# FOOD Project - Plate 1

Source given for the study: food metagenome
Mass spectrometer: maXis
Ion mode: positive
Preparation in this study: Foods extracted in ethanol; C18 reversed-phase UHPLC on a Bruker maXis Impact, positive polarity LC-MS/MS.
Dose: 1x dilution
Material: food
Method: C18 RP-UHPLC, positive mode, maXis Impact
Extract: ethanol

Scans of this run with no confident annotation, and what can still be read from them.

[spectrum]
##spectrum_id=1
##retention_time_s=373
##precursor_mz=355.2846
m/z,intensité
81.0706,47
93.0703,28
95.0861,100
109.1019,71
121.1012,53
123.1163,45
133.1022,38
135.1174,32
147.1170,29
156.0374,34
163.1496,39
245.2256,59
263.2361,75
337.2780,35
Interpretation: Ion C21H39O4+, likely [M+H]+ of C21H38O4; structure open. Estimated probability 0.93.
Peaks:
- 81.0706 = C6H9+
- 93.0703 = C7H9+
- 95.0861 = C7H11+
- 109.1019 = C8H13+
- 121.1012 = C9H13+
- 123.1163 = C9H15+
- 133.1022 = C10H13+
- 135.1174 = C10H15+
- 147.1170 = C11H15+

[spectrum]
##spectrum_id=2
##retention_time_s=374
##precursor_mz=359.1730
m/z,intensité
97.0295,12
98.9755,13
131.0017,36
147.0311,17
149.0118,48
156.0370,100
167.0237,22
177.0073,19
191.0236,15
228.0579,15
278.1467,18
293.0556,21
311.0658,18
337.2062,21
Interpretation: No confident match or formula.

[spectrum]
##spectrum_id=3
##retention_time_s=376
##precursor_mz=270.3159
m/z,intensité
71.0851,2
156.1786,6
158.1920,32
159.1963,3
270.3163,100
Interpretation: Ion formula C18H40N+; adduct and structure open. This scan alone may not settle the call.

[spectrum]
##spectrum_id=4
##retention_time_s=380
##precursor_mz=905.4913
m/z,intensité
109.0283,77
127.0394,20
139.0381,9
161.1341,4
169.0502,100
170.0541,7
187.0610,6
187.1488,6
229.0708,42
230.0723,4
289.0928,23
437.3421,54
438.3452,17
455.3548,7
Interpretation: Best ion formula, uncertain: C48H73O16+. Estimated probability 0.79.
Peaks:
- 109.0283 = C6H5O2+
- 127.0394 = C6H7O3+
- 169.0502 = C8H9O4+
- 187.0610 = C8H11O5+
- 187.1488 = C14H19+
- 229.0708 = C10H13O6+
- 289.0928 = C12H17O8+
- 437.3421 = C30H45O2+
- 455.3548 = C30H47O3+

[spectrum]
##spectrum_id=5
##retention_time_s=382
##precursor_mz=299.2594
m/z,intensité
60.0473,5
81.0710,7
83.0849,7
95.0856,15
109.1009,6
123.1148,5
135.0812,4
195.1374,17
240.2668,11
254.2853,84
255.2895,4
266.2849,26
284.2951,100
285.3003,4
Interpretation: Ion formula C18H35O3+; adduct and structure open. This scan alone may not settle the call. Much of the strong signal is not assigned to this ion.

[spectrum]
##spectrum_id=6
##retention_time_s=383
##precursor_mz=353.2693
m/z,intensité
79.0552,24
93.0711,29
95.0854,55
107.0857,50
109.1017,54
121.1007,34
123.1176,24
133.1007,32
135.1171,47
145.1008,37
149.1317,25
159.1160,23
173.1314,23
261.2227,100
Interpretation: Tentatively the lipid MG 18:3 (C21H36O4, [M+H]+). Estimated probability 0.57.
Peaks:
- 79.0552 = C6H7+
- 95.0854 = C7H11+
- 107.0857 = C8H11+
- 109.1017 = C8H13+
- 121.1007 = C9H13+
- 123.1176 = C9H15+
- 133.1007 = C10H13+
- 135.1171 = C10H15+
- 145.1008 = C11H13+
- 261.2227 = C18H29O+

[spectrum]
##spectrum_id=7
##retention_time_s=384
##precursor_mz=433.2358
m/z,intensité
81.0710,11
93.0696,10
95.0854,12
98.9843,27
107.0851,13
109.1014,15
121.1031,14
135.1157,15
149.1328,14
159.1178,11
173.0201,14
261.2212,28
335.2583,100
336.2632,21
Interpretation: Ion C21H38O7P+, likely [M+H]+ of C21H37O7P; structure open. Likely class: Glycerophospholipids. Estimated probability 0.89.
Peaks:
- 81.0710 = C6H9+
- 93.0696 = C7H9+
- 95.0854 = C7H11+
- 98.9843 = H4O4P+
- 107.0851 = C8H11+
- 109.1014 = C8H13+
- 149.1328 = C11H17+
- 159.1178 = C12H15+
- 261.2212 = C18H29O+
- 335.2583 = C21H35O3+

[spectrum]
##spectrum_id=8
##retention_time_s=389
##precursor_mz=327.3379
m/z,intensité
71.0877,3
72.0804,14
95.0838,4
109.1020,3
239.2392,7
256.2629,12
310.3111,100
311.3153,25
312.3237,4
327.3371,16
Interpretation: Ion C20H43N2O+, likely [M+H]+ of C20H42N2O; structure open. Likely class: Fatty Acyls. Estimated probability 0.99.
Peaks:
- 72.0804 = C4H10N+
- 256.2629 = C16H34NO+
- 310.3111 = C20H40NO+
- 327.3371 = precursor
Candidates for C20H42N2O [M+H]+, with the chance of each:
- palmitoylputrescine, CCCCCCCCCCCCCCCC(=O)NCCCCN (0.30)
- N-(2-aminoethyl)octadecanamide, CCCCCCCCCCCCCCCCCC(=O)NCCN (0.04)
- something else (0.66)

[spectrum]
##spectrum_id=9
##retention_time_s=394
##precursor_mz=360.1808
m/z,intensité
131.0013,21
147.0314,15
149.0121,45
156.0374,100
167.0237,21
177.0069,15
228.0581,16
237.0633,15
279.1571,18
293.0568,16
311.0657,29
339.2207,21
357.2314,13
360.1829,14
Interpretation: Best ion formula, uncertain: C20H26NO5+. The call may need more than this one scan. Much of the strong signal is not assigned to this ion.

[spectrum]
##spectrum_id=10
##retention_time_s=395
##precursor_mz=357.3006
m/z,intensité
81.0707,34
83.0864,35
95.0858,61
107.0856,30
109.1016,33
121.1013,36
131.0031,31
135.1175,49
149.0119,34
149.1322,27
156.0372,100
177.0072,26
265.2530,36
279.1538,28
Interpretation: Ion formula C21H41O4+; adduct and structure open.

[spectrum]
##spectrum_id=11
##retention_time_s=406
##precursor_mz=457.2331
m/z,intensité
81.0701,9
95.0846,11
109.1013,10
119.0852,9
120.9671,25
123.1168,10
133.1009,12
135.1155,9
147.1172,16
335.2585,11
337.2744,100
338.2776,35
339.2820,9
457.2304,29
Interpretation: Ion formula C21H39NaO7P+; adduct and structure open.

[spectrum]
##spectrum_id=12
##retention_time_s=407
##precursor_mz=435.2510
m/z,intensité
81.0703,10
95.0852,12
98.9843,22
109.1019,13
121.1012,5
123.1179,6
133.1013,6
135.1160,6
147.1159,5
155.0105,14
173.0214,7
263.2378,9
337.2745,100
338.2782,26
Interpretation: Tentatively the lipid LPA 18:2 (C21H39O7P, [M+H]+). Estimated probability 0.57.
Peaks:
- 81.0703 = C6H9+
- 95.0852 = C7H11+
- 98.9843 = H4O4P+
- 109.1019 = C8H13+
- 121.1012 = C9H13+
- 123.1179 = C9H15+
- 133.1013 = C10H13+
- 155.0105 = C3H8O5P+
- 173.0214 = C3H10O6P+
- 263.2378 = C18H31O+
- 337.2745 = C21H37O3+

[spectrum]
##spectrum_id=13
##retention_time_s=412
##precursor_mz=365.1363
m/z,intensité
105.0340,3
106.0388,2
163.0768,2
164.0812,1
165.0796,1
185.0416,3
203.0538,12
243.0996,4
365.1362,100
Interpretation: Ion formula C20H22NaO5+; adduct and structure open. Another ion of the same compound would help confirm this.

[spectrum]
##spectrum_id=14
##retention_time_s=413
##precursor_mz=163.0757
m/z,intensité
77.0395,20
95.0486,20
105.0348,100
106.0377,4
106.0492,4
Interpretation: Ion formula C10H11O2+; adduct and structure open. This scan alone may not settle the call.

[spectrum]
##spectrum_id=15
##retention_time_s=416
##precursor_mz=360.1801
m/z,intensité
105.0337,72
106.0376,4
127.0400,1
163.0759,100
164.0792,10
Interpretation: Tentatively Di(propylene glycol) dibenzoate, CC(COCC(C)OC(=O)c1ccccc1)OC(=O)c1ccccc1 (C20H22O5, [M+NH4]+). Likely class: Benzene and substituted derivatives. Estimated probability 0.63.
Peaks:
- 105.0337 = C7H5O+
- 163.0759 = C10H11O2+
Candidates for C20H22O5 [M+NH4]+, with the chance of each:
- Di(propylene glycol) dibenzoate, CC(COCC(C)OC(=O)c1ccccc1)OC(=O)c1ccccc1 (0.63)
- 2-(2-benzoyloxypropoxy)propyl benzoate, CC(COC(=O)c1ccccc1)OCC(C)OC(=O)c1ccccc1 (0.14)
- 2-(1-benzoyloxypropan-2-yloxy)propyl benzoate, CC(COC(=O)c1ccccc1)OC(C)COC(=O)c1ccccc1 (0.06)
- 3-(3-benzoyloxypropoxy)propyl benzoate, O=C(OCCCOCCCOC(=O)c1ccccc1)c1ccccc1 (0.04)
- something else (0.13)

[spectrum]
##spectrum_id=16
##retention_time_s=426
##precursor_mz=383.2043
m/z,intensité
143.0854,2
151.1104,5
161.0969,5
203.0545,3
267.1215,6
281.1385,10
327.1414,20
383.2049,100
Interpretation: Likely Tributyl citrate, CCCCOC(=O)CC(O)(CC(=O)OCCCC)C(=O)OCCCC (C18H32O7, [M+Na]+). Likely class: Carboxylic acids and derivatives. Estimated probability 0.75.
Peaks:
- 143.0854 = C11H11+
- 151.1104 = C8H16NaO+
- 161.0969 = C11H13O+
- 203.0545 = C8H11O6+
- 267.1215 = C12H20NaO5+
- 281.1385 = C15H21O5+
- 327.1414 = C14H24NaO7+
- 383.2049 = precursor
Candidates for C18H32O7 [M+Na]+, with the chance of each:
- Tributyl citrate, CCCCOC(=O)CC(O)(CC(=O)OCCCC)C(=O)OCCCC (0.75)
- tris(2-methylpropyl) 2-hydroxypropane-1,2,3-tricarboxylate, CC(C)COC(=O)CC(O)(CC(=O)OCC(C)C)C(=O)OCC(C)C (0.11)
- something else (0.14)

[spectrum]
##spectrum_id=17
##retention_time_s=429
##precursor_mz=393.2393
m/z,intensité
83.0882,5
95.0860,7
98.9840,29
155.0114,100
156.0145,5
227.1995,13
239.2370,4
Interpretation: Ion formula C19H38O6P+; adduct and structure open. Likely class: Glycerophospholipids. Estimated probability 0.99.
Peaks:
- 95.0860 = C7H11+
- 98.9840 = H4O4P+
- 155.0114 = C3H8O5P+
- 239.2370 = C16H31O+

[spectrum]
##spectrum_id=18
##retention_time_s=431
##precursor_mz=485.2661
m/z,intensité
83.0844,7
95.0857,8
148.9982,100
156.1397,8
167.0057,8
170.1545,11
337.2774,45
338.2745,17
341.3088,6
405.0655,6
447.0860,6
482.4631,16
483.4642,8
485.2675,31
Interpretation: Ion C23H43NaO7P+, likely [M+Na]+ of C23H43O7P; structure open. This scan alone may not settle the call. Estimated probability 0.78.
Peaks:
- 95.0857 = C7H11+
- 148.9982 = C2H7NaO4P+
- 485.2675 = precursor
Candidates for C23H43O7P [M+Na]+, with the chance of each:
- CCCCCC=CCC=CCCCCCCCC(=O)OCC(O)COP(=O)(O)OCC (0.40)
- CCCCCC=CCC=CCCCCCCCC(=O)OC(CO)COP(=O)(O)OCC (in silico) (0.03)
- something else (0.57)

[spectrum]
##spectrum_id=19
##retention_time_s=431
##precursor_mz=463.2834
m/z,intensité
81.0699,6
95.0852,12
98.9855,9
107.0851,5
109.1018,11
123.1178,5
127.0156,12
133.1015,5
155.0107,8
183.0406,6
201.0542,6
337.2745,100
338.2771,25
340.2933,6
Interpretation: [M+H]+ of C23H43O7P; a weak lead is CCCCCC=CCC=CCCCCCCCC(=O)OCC(O)COP(=O)(O)OCC or something close to it. Estimated probability 0.52.
Peaks:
- 81.0699 = C6H9+
- 95.0852 = C7H11+
- 107.0851 = C8H11+
- 109.1018 = C8H13+
- 123.1178 = C9H15+
- 127.0156 = C2H8O4P+
- 133.1015 = C10H13+
- 155.0107 = C3H8O5P+
- 201.0542 = C12H9O3+
- 337.2745 = C21H37O3+
Candidates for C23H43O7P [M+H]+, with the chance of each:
- CCCCCC=CCC=CCCCCCCCC(=O)OCC(O)COP(=O)(O)OCC (0.41)
- CCCCCC=CCC=CCCCCCCCC(=O)OC(CO)COP(=O)(O)OCC (in silico) (0.05)
- something else (0.54)

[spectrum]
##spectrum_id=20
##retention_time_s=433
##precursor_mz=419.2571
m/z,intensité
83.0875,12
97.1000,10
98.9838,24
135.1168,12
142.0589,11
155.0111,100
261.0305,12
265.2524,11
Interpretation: Best ion formula, uncertain: C21H40O6P+. Likely class: Glycerophospholipids. Estimated probability 0.76.
Peaks:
- 98.9838 = H4O4P+
- 135.1168 = C10H15+
- 155.0111 = C3H8O5P+
- 265.2524 = C18H33O+

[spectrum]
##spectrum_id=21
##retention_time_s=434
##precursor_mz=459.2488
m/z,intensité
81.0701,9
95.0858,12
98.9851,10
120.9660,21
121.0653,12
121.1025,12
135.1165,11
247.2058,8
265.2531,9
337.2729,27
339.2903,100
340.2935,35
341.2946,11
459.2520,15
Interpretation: Ion formula C21H41NaO7P+; adduct and structure open.

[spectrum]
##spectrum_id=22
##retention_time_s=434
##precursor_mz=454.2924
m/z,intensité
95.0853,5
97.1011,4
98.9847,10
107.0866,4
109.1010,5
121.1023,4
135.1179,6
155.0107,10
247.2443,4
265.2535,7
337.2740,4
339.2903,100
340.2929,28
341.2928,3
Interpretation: Ion formula C21H45NO7P+; adduct and structure open.

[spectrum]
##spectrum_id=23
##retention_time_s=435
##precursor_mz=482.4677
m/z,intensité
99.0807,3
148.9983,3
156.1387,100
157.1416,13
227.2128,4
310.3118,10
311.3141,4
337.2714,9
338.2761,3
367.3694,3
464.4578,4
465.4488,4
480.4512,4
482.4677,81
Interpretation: Best ion formula, uncertain: C29H60N3O2+. Estimated probability 0.52.
Peaks:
- 156.1387 = C9H18NO+
- 310.3118 = C20H40NO+
- 464.4578 = C29H58N3O+
- 482.4677 = precursor

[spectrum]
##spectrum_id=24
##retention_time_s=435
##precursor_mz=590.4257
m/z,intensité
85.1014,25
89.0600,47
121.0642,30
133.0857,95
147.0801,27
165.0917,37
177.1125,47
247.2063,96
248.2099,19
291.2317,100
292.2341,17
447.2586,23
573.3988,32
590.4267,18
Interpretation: [M+NH4]+ of C31H56O9; a weak lead is CCCCCCCCCc1ccc(OCCOCCOCCOCCOCCOCCOCCOCCO)cc1 or something close to it. Likely class: Phenol ethers. Estimated probability 0.52.
Peaks:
- 85.1014 = C6H13+
- 121.0642 = C8H9O+
- 147.0801 = C10H11O+
- 165.0917 = C10H13O2+
- 247.2063 = C17H27O+
- 291.2317 = C19H31O2+
- 447.2586 = C22H39O9+
- 573.3988 = C31H57O9+
- 590.4267 = precursor
Candidates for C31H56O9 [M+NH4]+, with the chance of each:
- CCCCCCCCCc1ccc(OCCOCCOCCOCCOCCOCCOCCOCCO)cc1 (0.30)
- CCCCCCC(C)(C)c1ccc(OCCOCCOCCOCCOCCOCCOCCOCCO)cc1 (0.20)
- something else (0.50)

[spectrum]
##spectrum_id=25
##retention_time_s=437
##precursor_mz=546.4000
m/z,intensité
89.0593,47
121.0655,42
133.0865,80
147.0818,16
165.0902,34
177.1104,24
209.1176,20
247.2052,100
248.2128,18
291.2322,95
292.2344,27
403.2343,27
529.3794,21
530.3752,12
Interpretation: [M+NH4]+ of C29H52O8; a weak lead is CCCCCCCCCc1ccc(OCCOCCOCCOCCOCCOCCOCCO)cc1 or something close to it. Likely class: Benzene and substituted derivatives. Estimated probability 0.52.
Peaks:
- 121.0655 = C8H9O+
- 209.1176 = C12H17O3+
- 247.2052 = C17H27O+
- 291.2322 = C19H31O2+
- 403.2343 = C20H35O8+
Candidates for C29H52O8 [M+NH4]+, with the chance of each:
- CCCCCCCCCc1ccc(OCCOCCOCCOCCOCCOCCOCCO)cc1 (0.22)
- CCCCCCC(C)(C)c1ccc(OCCOCCOCCOCCOCCOCCOCCO)cc1 (0.18)
- something else (0.60)

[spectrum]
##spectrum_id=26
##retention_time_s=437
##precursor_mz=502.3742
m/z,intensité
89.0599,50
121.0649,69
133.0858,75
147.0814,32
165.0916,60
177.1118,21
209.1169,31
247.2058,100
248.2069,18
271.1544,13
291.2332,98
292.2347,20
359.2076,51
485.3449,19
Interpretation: [M+NH4]+ of C27H48O7; a weak lead is CCCCCCCCCc1ccc(OCCOCCOCCOCCOCCOCCO)cc1 or something close to it. Likely class: Benzene and substituted derivatives. Estimated probability 0.51.
Peaks:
- 121.0649 = C8H9O+
- 147.0814 = C10H11O+
- 165.0916 = C10H13O2+
- 209.1169 = C12H17O3+
- 247.2058 = C17H27O+
- 271.1544 = C14H23O5+
- 359.2076 = C18H31O7+
Candidates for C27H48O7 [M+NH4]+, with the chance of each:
- CCCCCCCCCc1ccc(OCCOCCOCCOCCOCCOCCO)cc1 (0.37)
- CCCCCCC(C)(C)c1ccc(OCCOCCOCCOCCOCCOCCO)cc1 (0.29)
- CCC(C)CCC(CC)c1ccc(OCCOCCOCCOCCOCCOCCO)cc1 (0.04)
- something else (0.30)

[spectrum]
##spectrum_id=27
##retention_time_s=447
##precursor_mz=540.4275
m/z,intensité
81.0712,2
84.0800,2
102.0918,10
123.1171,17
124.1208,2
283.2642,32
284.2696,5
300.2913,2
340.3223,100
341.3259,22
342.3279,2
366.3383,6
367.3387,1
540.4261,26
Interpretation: Ion C31H58NO6+, likely [M+H]+ of C31H57NO6; structure open. Likely class: Fatty Acyls. Estimated probability 0.81.
Peaks:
- 102.0918 = C5H12NO+
- 123.1171 = C9H15+
- 283.2642 = C18H35O2+
- 340.3223 = C21H42NO2+
- 366.3383 = C23H44NO2+
- 540.4261 = precursor
Candidates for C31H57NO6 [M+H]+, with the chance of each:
- CCCCCCCCCCCCCCCC(=O)OCCN1C(C)(C)CC(OC(=O)CCC(=O)O)CC1(C)C (in silico) (0.23)
- something else (0.77)

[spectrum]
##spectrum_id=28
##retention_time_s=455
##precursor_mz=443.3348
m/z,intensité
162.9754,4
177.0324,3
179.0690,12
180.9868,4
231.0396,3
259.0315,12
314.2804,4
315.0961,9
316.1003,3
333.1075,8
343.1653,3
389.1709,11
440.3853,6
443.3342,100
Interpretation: Best ion formula, uncertain: C23H48NaO6+. Another ion of the same compound would help confirm this.

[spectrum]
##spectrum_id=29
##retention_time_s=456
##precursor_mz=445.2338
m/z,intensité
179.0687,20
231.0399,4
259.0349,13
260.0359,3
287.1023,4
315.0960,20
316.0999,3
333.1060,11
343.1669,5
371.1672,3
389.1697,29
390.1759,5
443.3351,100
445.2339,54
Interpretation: Best ion formula, uncertain: C20H39NaO7P+.
